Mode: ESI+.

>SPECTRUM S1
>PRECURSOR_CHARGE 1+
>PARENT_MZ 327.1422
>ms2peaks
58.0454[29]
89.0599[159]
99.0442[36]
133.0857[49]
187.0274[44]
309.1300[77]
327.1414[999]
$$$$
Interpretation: Ranked ion formulas (unconfirmed): C14H24NaO7+ 0.57. Top candidate: [M+Na]+ of C14H24O7. If C14H24NaO7+: main product ions: 309.1300 C14H22NaO6+, 133.0857 C6H13O3+, 99.0442 C5H7O2+, 89.0599 C4H9O2+. Retention time: 0.7 min.

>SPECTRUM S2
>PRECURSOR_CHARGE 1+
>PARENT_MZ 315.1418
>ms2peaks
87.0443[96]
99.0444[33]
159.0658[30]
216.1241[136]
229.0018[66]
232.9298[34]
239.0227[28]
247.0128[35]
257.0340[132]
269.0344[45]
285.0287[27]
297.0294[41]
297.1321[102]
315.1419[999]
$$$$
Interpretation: Losses from the precursor: H2O to 297.1321. Low-mass fragments fit 99.0444 C5H7O2+, 87.0443 C4H7O2+. Retention time: 0.7 min.

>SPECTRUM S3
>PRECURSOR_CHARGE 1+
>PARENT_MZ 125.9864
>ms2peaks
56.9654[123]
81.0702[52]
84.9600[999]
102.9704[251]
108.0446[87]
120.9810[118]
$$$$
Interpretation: Likely calcium adduct ion: CaC3H4NO2+. (p = 0.65). Retention time: 0.7 min.

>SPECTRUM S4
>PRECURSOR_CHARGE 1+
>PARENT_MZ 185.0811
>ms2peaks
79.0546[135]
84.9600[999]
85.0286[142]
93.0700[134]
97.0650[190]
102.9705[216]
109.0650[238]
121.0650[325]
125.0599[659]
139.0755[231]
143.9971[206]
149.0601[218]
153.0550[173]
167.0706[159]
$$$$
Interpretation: Likely formula C9H12O4 ([M+H]+, ion C9H13O4+). (p = 0.75). Retention time: 0.8 min.
Peak assignments: 79.0546 = C6H7+; 85.0286 = C4H5O2+; 93.0700 = C7H9+ (loss of C2H4O4); 97.0650 = C6H9O+ (loss of C3H4O3); 109.0650 = C7H9O+ (loss of C2H4O3); 121.0650 = C8H9O+ (loss of CH2O2 + H2O); 125.0599 = C7H9O2+ (loss of C2H4O2); 139.0755 = C8H11O2+ (loss of CH2O2); 149.0601 = C9H9O2+ (loss of 2 H2O); 153.0550 = C8H9O3+ (loss of CH4O); 167.0706 = C9H11O3+ (loss of H2O)

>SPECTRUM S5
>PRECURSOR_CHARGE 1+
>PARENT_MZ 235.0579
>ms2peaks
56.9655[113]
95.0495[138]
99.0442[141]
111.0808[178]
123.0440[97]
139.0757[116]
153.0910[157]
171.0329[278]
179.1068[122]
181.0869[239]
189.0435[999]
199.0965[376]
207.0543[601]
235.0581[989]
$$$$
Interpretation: Tentative composition C10H12NaO5+. A better scan would help confirm this. Some main peaks are unassigned, so the spectrum may be mixed. Retention time: 0.8 min.

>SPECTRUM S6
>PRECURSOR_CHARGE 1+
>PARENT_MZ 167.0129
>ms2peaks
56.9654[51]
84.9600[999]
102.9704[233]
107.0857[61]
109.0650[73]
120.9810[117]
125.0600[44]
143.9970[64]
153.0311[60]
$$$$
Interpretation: Reads as inorganic or metal-containing ion. (p = 0.80). Retention time: 0.8 min.

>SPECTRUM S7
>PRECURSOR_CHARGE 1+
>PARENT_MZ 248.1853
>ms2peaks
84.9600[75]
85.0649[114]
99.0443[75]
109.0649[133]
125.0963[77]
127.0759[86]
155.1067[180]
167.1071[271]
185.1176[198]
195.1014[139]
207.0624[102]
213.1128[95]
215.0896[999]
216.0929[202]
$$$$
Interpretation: Likely formula C12H22O4 ([M+NH4]+, ion C12H26NO4+). Retention time: 0.8 min.

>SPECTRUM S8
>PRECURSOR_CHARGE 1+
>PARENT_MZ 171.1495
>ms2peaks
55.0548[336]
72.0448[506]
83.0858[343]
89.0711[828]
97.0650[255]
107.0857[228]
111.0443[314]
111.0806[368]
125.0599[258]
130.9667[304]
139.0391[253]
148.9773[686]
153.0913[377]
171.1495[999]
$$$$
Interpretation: Tentatively 3-Cyclohexyl-1,1-dimethylurea, CN(C)C(=O)NC1CCCCC1 or a related isomer (C9H18N2O, [M+H]+). (p = 0.55). Retention time: 0.8 min.
Possible structures for C9H18N2O [M+H]+ (probability): 3-Cyclohexyl-1,1-dimethylurea, CN(C)C(=O)NC1CCCCC1 0.30; none of these 0.70
Peak assignments: 55.0548 = C4H7+; 72.0448 = C3H6NO+ (loss of C6H13N); 83.0858 = C6H11+ (loss of C3H8N2O); 89.0711 = C3H9N2O+ (loss of C6H10); 97.0650 = C6H9O+ (loss of C3H10N2); 107.0857 = C8H11+ (loss of CH8N2O); 111.0806 = C7H11O+ (loss of C2H8N2); 171.1495 = C9H19N2O+ (precursor)

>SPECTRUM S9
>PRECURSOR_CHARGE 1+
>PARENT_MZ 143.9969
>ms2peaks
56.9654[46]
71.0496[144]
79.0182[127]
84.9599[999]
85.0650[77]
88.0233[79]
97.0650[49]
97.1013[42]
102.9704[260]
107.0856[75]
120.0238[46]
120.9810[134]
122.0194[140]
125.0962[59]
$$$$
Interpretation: Likely calcium adduct ion: CaC3H6NO3+. (p = 0.54). Retention time: 0.8 min.

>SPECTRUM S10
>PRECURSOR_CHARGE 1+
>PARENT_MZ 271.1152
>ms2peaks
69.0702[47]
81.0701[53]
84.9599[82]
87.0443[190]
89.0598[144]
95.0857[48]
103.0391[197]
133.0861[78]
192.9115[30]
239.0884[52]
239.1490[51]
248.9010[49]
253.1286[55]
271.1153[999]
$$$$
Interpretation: Likely formula C11H20O6 ([M+Na]+, ion C11H20NaO6+). (p = 0.86). Retention time: 0.8 min.
Possible structures for C11H20O6 [M+Na]+ (probability): C=C(C)C1(O)C(OC)C(OC)COC1(O)CO 0.06; COC1CC2C(O)C(O)C(C)(O)C2C(OC)O1 (in silico) 0.04; none of these 0.90
Peak assignments: 69.0702 = C5H9+; 81.0701 = C6H9+; 87.0443 = C4H7O2+; 89.0598 = C4H9O2+; 95.0857 = C7H11+; 103.0391 = C4H7O3+; 133.0861 = C6H13O3+; 239.0884 = C10H16NaO5+ (loss of CH4O); 271.1153 = C11H20NaO6+ (precursor)

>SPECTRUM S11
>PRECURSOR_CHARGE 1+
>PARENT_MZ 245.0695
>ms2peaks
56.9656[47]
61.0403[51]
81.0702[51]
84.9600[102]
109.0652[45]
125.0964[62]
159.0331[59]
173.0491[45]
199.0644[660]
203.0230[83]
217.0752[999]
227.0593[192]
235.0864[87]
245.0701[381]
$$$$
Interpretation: Reads as metal adduct ion. (p = 0.62). Retention time: 0.8 min.

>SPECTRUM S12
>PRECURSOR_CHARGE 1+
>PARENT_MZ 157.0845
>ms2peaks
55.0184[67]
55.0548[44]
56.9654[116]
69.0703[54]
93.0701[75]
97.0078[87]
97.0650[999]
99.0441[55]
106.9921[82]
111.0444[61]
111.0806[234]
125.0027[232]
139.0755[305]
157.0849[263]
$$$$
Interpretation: Tentative composition C6H14NaO3+. This spectrum alone may not be enough to confirm it. (p = 0.71). Retention time: 0.8 min.
Peak assignments: 55.0184 = C3H3O+; 55.0548 = C4H7+; 69.0703 = C5H9+ (loss of CH5NaO3); 97.0650 = C6H9O+ (loss of H5NaO2); 157.0849 = C6H14NaO3+ (precursor)

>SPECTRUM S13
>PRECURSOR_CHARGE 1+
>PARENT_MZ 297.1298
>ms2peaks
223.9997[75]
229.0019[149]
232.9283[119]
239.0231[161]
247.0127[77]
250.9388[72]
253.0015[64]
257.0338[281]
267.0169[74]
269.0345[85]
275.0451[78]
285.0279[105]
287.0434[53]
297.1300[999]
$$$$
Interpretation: Reads as inorganic or metal-containing ion. A better scan would help confirm this. (p = 0.78). Retention time: 0.8 min.

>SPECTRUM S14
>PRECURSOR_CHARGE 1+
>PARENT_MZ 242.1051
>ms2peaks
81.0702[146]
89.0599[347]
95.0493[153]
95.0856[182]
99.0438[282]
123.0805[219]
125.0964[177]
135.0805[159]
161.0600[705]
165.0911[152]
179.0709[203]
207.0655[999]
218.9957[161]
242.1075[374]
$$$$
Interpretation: Low-mass fragments fit 95.0856 C7H11+, 95.0493 C6H7O+, 89.0599 C4H9O2+, 81.0702 C6H9+. Retention time: 0.9 min.

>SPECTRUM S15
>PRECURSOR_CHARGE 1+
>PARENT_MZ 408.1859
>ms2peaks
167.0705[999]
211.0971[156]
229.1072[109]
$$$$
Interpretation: Tentatively COc1cc(CC(O)CO)cc(OC)c1OC1OC(CO)C(O)C(O)C1O or a related isomer (C17H26O10, [M+NH4]+). (p = 0.53). Retention time: 0.9 min.
Possible structures for C17H26O10 [M+NH4]+ (probability): COc1cc(CC(O)CO)cc(OC)c1OC1OC(CO)C(O)C(O)C1O 0.53; Todatriol glucoside, COc1cc(CC(O)COC2OC(CO)C(O)C(O)C2O)cc(O)c1OC 0.10; COc1cc(CC(O)COC2OC(CO)C(O)C(O)C2O)cc(OC)c1O 0.06; none of these 0.31
Peak assignments: 167.0705 = C9H11O3+; 211.0971 = C11H15O4+; 229.1072 = C11H17O5+

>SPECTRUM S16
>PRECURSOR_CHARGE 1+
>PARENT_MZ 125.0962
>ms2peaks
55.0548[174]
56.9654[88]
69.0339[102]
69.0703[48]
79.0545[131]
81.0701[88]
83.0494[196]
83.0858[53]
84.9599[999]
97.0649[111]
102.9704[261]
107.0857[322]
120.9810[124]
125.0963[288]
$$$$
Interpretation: Likely formula C8H12O ([M+H]+, ion C8H13O+). Some main peaks are unassigned, so the spectrum may be mixed. Retention time: 0.9 min.

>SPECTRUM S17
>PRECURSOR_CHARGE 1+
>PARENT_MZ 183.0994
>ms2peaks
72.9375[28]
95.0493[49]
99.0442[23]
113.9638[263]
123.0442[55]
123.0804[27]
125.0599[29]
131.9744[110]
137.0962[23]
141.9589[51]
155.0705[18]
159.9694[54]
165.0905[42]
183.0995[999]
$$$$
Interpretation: Tentative composition C6H11N6O+. A better scan would help confirm this. Retention time: 0.9 min.

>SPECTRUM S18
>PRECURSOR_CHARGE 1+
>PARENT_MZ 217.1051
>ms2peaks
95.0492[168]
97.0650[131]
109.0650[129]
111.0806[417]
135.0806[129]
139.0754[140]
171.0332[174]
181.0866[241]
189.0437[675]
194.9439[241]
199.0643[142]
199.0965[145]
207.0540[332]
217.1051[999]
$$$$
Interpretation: Tentative composition C13H14NO2+. What was isolated is the M+1 isotope of that ion. Retention time: 0.9 min.

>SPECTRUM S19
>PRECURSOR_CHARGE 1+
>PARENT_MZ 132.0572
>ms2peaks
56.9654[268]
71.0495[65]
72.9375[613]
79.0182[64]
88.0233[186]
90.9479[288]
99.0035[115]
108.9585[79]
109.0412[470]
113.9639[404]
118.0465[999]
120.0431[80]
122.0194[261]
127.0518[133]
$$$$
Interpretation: Low-mass fragments fit 79.0182 C5H3O+. Retention time: 0.9 min.

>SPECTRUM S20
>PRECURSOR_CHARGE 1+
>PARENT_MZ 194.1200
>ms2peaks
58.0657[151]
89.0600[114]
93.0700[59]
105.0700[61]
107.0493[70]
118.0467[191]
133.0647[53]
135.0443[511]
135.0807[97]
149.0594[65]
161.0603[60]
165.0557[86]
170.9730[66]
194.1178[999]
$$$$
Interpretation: Low-mass fragments fit 89.0600 C4H9O2+, 58.0657 C3H8N+. Retention time: 0.9 min.

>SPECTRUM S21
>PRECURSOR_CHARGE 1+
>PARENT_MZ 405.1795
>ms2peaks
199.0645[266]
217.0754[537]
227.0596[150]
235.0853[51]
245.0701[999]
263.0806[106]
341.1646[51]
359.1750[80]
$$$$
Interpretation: Ranked ion formulas (unconfirmed): C15H35O8P2+ 0.22; C16H29N4O6S+ 0.11. Retention time: 0.9 min.

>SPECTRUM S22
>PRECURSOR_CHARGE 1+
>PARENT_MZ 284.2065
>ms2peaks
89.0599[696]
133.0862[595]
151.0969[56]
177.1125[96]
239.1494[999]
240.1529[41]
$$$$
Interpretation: Tentatively 3,6,9,12,15-Pentaoxaheptadecan-1-ol, CCOCCOCCOCCOCCOCCO (C12H26O6, [M+NH4]+). Likely class: Organooxygen compounds. (p = 0.55). Retention time: 1.0 min.
Possible structures for C12H26O6 [M+NH4]+ (probability): 3,6,9,12,15-Pentaoxaheptadecan-1-ol, CCOCCOCCOCCOCCOCCO 0.55; none of these 0.45
Peak assignments: 89.0599 = C4H9O2+; 133.0862 = C6H13O3+; 151.0969 = C6H15O4+; 239.1494 = C10H23O6+ (loss of C2H7N)

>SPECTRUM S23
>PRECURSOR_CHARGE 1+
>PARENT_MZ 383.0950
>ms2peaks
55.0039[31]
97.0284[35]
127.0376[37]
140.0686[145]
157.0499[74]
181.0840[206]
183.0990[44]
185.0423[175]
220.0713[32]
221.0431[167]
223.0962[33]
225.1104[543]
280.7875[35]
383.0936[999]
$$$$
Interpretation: Ion formula C15H20NaO10+; adduct and structure open. Retention time: 1.0 min.

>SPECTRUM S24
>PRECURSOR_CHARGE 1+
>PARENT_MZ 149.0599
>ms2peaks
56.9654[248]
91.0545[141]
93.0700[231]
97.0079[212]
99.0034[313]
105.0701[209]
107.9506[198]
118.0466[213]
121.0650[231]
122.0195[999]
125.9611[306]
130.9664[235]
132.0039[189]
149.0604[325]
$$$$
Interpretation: Ion formula C9H9O2+; adduct and structure open. A better scan would help confirm this. Some main peaks are unassigned, so the spectrum may be mixed. Retention time: 1.0 min.

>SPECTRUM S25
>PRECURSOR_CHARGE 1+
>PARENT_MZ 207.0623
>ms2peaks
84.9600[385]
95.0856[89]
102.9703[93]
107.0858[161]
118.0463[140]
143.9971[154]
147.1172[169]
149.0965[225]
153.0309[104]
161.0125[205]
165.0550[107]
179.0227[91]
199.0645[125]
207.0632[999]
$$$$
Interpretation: Tentative composition C9H12NaO4+. Another ion of the same compound would help confirm this. Retention time: 1.0 min.

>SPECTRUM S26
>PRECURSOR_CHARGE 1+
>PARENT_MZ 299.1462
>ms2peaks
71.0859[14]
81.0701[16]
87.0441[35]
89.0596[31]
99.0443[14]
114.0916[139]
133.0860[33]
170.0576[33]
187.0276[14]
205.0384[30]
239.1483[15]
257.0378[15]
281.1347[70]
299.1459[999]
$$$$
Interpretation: Tentative composition C13H24NaO6+. A better scan would help confirm this. Retention time: 1.0 min.

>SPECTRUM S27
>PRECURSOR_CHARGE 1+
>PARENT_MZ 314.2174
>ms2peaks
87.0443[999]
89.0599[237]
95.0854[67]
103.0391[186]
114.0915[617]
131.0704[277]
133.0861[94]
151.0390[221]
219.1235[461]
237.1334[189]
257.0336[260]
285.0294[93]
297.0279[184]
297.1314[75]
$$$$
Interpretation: Tentative composition C13H32NO7+. This spectrum alone may not be enough to confirm it. (p = 0.68). Retention time: 1.1 min.
Peak assignments: 87.0443 = C4H7O2+; 89.0599 = C4H9O2+; 95.0854 = C7H11+; 103.0391 = C4H7O3+; 131.0704 = C6H11O3+; 133.0861 = C6H13O3+; 219.1235 = C10H19O5+ (loss of C3H13NO2); 237.1334 = C10H21O6+ (loss of C3H11NO)

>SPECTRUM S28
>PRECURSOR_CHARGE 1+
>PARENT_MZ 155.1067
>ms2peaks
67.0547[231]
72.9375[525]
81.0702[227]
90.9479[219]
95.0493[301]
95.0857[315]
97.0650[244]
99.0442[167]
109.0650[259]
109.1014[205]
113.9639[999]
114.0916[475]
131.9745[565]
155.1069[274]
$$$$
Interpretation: Likely formula C9H14O2 ([M+H]+, ion C9H15O2+). Some main peaks are unassigned, so the spectrum may be mixed. Retention time: 1.1 min.

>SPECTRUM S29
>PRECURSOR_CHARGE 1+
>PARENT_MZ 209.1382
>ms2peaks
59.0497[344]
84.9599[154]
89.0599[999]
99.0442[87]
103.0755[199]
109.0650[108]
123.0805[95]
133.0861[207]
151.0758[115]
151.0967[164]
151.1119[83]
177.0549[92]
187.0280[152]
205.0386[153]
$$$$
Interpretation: Likely formula C9H20O5 ([M+H]+, ion C9H21O5+). (p = 0.90). Retention time: 1.1 min.
Possible structures for C9H20O5 [M+H]+ (probability): COCCOCCOCCOCCO 0.47; 1-[2-[2-(2-hydroxyethoxy)ethoxy]ethoxy]propan-1-ol, CCC(O)OCCOCCOCCO 0.03; 3-[2-[2-(2-hydroxyethoxy)ethoxy]ethoxy]propan-1-ol, OCCCOCCOCCOCCO (in silico) 0.03; none of these 0.47
Peak assignments: 59.0497 = C3H7O+; 89.0599 = C4H9O2+; 99.0442 = C5H7O2+; 103.0755 = C5H11O2+; 109.0650 = C7H9O+; 133.0861 = C6H13O3+ (loss of C3H8O2); 151.0967 = C6H15O4+ (loss of C3H6O)

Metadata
Organism: Homo sapiens
Instrument: Q Exactive
Study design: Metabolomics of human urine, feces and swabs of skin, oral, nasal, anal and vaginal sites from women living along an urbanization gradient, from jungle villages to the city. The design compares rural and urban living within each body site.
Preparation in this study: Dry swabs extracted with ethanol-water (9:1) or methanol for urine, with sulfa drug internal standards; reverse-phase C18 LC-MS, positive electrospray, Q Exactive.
Extract: ethanol-water (9:1)
Material: arm skin
Clinical group: healthy
Method: C18 positive ESI, Q Exactive
Title: Amerindians UrbanizationGradient
Tags: feces, urine, skin, urban
Accession: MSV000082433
